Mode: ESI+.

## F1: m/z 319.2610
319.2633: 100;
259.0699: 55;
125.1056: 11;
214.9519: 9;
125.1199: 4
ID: The ion is C19H36NaO2+. Another ion of the same compound would help confirm this. RT = 4.9 min

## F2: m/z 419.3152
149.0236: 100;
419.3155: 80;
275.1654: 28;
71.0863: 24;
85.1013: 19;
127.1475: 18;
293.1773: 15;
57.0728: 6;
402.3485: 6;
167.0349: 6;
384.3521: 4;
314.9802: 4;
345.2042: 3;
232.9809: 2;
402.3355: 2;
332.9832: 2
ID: Fragment formulas: 275.1654 C17H23O3+, 149.0236 C8H5O3+, 85.1013 C6H13+, 71.0863 C5H11+. [M+H]+ of C26H42O4; a weak lead is Diisononyl phthalate, CC(C)CCCCCCOC(=O)c1ccccc1C(=O)OCCCCCCC(C)C or something close to it. Confidence 0.66. RT = 4.9 min.
Structure candidates for C26H42O4 [M+H]+, most likely first: Diisononyl phthalate, CC(C)CCCCCCOC(=O)c1ccccc1C(=O)OCCCCCCC(C)C, p=66%; Bis(3,5,5-trimethylhexyl) phthalate, CC(CCOC(=O)c1ccccc1C(=O)OCCC(C)CC(C)(C)C)CC(C)(C)C, p=8%; none of these, p=26%

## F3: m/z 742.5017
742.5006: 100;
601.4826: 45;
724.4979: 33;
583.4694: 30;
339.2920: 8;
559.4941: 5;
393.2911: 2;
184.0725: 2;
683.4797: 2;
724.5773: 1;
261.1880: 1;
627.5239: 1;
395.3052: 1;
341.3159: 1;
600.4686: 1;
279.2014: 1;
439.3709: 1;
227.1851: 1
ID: Precursor loses C2H8NO4P to 601.4826. Ion formula probably C40H73NO9P+. RT = 4.9 min

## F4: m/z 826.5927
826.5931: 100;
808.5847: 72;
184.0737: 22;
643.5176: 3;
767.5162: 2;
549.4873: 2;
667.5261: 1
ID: Precursor loses H2O to 808.5847. Peaks explained: 808.5847 C46H83NO8P+, 184.0737 C5H15NO4P+. Likely formula C46H84NO9P ([M+H]+, ion C46H85NO9P+). Confidence 0.75. RT = 5.0 min

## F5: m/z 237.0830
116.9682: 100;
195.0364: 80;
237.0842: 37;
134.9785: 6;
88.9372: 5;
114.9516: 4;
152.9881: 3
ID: Probably not a sample metabolite as such: calcium adduct ion, CaC8H21O3S+. Confidence 0.93. RT = 5.0 min

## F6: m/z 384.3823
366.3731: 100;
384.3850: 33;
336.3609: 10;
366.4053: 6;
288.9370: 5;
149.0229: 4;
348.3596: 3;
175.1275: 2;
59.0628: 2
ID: Precursor loses H2O to 366.3731. Ion formula probably C24H50NO2+. This scan alone may not settle the call. Confidence 0.76. RT = 5.0 min

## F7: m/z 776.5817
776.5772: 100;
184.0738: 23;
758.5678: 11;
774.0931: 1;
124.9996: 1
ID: A weak lead: PC O-34:2;O2, C42H82NO9P, [M+H]+. Confidence 0.53. RT = 5.0 min

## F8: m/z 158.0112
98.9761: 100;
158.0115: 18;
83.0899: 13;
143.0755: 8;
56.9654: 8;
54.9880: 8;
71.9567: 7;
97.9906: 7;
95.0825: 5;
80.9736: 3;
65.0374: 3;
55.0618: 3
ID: Likely inorganic or metal-containing ion. Confidence 0.80. RT = 5.0 min

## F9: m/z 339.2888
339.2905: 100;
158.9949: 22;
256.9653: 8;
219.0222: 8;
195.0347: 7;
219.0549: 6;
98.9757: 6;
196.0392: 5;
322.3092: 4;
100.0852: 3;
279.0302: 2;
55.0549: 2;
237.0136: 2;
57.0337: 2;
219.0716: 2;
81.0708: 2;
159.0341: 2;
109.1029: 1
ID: Fragments with one fitting formula: 81.0708 C6H9+, 57.0337 C3H5O+, 55.0549 C4H7+. No formula scored well. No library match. RT = 5.0 min

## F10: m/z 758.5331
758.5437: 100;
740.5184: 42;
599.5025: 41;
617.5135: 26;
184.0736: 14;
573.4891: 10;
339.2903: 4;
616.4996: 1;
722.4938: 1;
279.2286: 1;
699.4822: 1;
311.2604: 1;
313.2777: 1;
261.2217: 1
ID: Precursor loses C2H8NO4P to 617.5135. Ion formula probably C41H77NO9P+. Confidence 0.65. RT = 5.0 min

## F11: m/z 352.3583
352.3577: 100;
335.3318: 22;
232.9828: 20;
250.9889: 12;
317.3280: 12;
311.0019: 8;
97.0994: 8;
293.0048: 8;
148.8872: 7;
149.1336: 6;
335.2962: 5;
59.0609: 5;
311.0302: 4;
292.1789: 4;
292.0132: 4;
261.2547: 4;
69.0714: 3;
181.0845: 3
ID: Precursor loses NH3 to 335.3318. Assigned ions: 335.3318 C23H43O+, 149.1336 C11H17+. Ion formula probably C23H46NO+. RT = 5.1 min

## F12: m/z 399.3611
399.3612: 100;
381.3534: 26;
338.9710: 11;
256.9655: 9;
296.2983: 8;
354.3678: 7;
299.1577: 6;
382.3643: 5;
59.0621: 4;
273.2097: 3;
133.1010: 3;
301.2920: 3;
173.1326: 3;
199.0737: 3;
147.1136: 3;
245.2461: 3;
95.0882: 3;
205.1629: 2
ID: Precursor loses H2O to 381.3534. Ion formula probably C28H47O+. RT = 5.1 min

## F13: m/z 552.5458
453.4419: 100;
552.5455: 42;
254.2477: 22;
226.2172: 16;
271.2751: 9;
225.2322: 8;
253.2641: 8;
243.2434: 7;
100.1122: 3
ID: Formula candidates: C34H70N3O2+, score 0.42. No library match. RT = 5.1 min

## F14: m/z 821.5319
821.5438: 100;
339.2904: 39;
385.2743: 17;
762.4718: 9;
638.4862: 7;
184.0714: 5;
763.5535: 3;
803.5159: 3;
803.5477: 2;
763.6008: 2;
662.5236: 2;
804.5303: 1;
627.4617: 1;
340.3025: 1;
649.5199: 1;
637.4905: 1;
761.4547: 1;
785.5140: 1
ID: Ion formula probably C46H78O10P+. RT = 5.1 min

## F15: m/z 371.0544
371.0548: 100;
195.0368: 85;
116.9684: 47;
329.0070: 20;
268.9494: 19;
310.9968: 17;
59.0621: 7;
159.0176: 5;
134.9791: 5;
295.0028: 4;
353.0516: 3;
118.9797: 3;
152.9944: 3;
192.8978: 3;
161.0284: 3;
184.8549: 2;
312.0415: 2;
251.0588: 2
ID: Likely metal adduct ion. Confidence 0.78. RT = 5.1 min

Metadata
Sample origin: Homo sapiens
Material: cultured liver cells
Strain: Huh-7
Method: positive mode QTOF
Project: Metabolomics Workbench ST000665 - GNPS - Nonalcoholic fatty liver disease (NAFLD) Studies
Keywords: Metabolomics Workbench, ST000665, MS analysis
